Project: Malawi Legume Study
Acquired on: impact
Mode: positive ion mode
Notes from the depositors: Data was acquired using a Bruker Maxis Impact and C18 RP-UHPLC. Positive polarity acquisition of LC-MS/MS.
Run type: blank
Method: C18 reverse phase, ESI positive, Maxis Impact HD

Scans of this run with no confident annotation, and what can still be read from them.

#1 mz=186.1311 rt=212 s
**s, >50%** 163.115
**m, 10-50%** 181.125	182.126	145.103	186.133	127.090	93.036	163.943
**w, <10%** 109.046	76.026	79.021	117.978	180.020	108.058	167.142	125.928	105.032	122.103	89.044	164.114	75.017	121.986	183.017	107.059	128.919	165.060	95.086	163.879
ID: By mass alone: 95.086 C7H11+.

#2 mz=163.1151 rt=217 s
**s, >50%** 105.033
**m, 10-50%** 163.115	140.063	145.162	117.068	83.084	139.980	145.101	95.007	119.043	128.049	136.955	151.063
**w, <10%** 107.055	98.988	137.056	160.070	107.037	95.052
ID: Unassigned.

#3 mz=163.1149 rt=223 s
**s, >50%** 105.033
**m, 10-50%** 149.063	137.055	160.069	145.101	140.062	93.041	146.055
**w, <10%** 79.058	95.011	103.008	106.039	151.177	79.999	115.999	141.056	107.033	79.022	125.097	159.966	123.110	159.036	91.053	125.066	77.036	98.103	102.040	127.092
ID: Best ion formula, uncertain: C8H19OS+. The call may need more than this one scan. Much of the strong signal is not assigned to this ion.

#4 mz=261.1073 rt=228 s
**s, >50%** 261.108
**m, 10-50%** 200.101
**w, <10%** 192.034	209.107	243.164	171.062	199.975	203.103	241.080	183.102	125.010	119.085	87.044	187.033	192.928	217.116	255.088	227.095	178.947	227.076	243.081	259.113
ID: Losses from the precursor: CO2 to 217.116. By mass alone: 119.085 C9H11+, 87.044 C4H7O2+.

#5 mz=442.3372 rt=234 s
**s, >50%** 425.308 [C21H45O8+ loss of NH3]	117.090 [C6H13O2+]	175.134 [C9H19O3+]
**m, 10-50%** 233.178	291.218	118.092	426.303 [C20H44NO8+ loss of CH4]	233.072	442.335 [C21H48NO8+ (precursor)]	85.062	209.056	281.036	99.079	223.064	149.021	174.906	352.300	422.036
**w, <10%** 235.000	369.192	217.135	360.033	152.997	385.987	270.074	345.122	415.984	291.260
ID: Best ion formula, uncertain: C21H48NO8+. Likely class: Organooxygen compounds. Estimated probability 0.65.

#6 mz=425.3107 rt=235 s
**s, >50%** 117.091 [C6H13O2+]
**m, 10-50%** 425.310 [C21H45O8+ (precursor)]	233.176 [C12H25O4+]	175.132 [C9H19O3+]	162.978	135.105	293.117	235.183	123.115	333.139
**w, <10%** 101.094	145.128	238.985	413.479	163.074	299.122	422.045	311.124	239.061	277.975	406.024	385.376	197.013	292.014	320.039	367.175	155.987	349.168
ID: Likely PPG (7), CC(O)COC(C)COC(C)COC(C)COC(C)COC(C)COC(C)CO (C21H44O8, [M+H]+). Likely class: Organooxygen compounds. Estimated probability 0.76.
Candidates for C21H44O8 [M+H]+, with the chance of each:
PPG (7), CC(O)COC(C)COC(C)COC(C)COC(C)COC(C)COC(C)CO (76%)
none of these (24%)

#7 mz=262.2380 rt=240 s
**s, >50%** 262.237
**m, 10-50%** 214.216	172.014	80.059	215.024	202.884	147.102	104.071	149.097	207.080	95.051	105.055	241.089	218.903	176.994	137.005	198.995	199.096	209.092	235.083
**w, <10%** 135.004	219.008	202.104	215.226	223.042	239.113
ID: Best ion formula, uncertain: C14H32NO3+.

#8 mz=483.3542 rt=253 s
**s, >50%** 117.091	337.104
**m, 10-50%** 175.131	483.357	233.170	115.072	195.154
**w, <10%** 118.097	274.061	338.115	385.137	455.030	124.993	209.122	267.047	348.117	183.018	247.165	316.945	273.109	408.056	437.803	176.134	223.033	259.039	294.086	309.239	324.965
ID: [M+H]+ of C24H50O9; best candidate, uncertain: PPG (8), CC(O)COC(C)COC(C)COC(C)COC(C)COC(C)COC(C)COC(C)CO.

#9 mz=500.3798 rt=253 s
**s, >50%** 117.091 [C6H13O2+]	483.351 [C24H51O9+ loss of NH3]
**m, 10-50%** 233.173	500.375 [C24H54NO9+ (precursor)]	175.132 [C9H19O3+]	484.351 [C23H50NO9+ loss of CH4]	485.348	291.225	367.284 [C22H39O4+]	403.251	466.130	226.962	285.053
**w, <10%** 123.042	167.026	416.849	230.117	263.118	281.065	386.820	77.061	99.072	215.021	234.180	349.266	365.034	472.567	484.409
ID: Best ion formula, uncertain: C24H54NO9+. Likely class: Organooxygen compounds. Estimated probability 0.82.

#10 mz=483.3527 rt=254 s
**s, >50%** 117.092 [C6H13O2+]	175.132 [C9H19O3+]	483.356 [C24H51O9+ (precursor)]
**m, 10-50%** 233.177	173.077	215.023	302.878	443.081
**w, <10%** 176.135	283.010	210.973	118.095	475.788	115.071	432.118	140.068	407.052	472.800	135.102 [C6H15O3+]	233.129	309.225 [C15H33O6+]	168.071	419.976	337.102	366.013	370.990	392.123	225.045
ID: Likely PPG (8), CC(O)COC(C)COC(C)COC(C)COC(C)COC(C)COC(C)COC(C)CO (C24H50O9, [M+H]+). Likely class: Organooxygen compounds. Estimated probability 0.83.
Candidates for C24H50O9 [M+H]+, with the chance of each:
PPG (8), CC(O)COC(C)COC(C)COC(C)COC(C)COC(C)COC(C)COC(C)CO (83%)
CC(O)COC(C)COC(C)COC(C)COCC(C)OCC(C)OCC(C)OCC(C)O (4%)
none of these (13%)

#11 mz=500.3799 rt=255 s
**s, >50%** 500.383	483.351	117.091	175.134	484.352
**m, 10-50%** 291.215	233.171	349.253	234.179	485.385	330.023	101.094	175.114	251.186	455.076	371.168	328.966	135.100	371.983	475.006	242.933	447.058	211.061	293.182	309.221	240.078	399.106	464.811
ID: [M+NH4]+ of C24H50O9; a weak lead is PPG (8), CC(O)COC(C)COC(C)COC(C)COC(C)COC(C)COC(C)COC(C)CO or something close to it.

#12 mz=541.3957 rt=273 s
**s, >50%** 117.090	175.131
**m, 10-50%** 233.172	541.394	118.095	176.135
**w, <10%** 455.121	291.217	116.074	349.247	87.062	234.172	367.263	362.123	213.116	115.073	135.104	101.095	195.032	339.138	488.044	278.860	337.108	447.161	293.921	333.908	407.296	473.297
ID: Ion formula C27H57O10+; adduct and structure open. This scan alone may not settle the call.

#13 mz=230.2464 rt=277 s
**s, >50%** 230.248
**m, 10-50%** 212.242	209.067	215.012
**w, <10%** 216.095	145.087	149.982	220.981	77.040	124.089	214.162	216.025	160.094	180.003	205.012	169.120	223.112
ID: Best ion formula, uncertain: C14H32NO+. This scan alone may not settle the call.

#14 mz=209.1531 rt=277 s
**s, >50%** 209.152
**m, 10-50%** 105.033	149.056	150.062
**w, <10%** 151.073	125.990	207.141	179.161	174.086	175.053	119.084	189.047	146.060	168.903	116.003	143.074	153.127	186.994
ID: Best ion formula, uncertain: C13H21O2+. This scan alone may not settle the call.

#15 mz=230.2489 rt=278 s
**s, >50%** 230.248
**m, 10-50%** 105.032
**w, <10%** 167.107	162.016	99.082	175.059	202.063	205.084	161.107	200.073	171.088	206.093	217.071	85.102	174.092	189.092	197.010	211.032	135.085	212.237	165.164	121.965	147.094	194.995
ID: Best ion formula, uncertain: C14H32NO+. This scan alone may not settle the call.
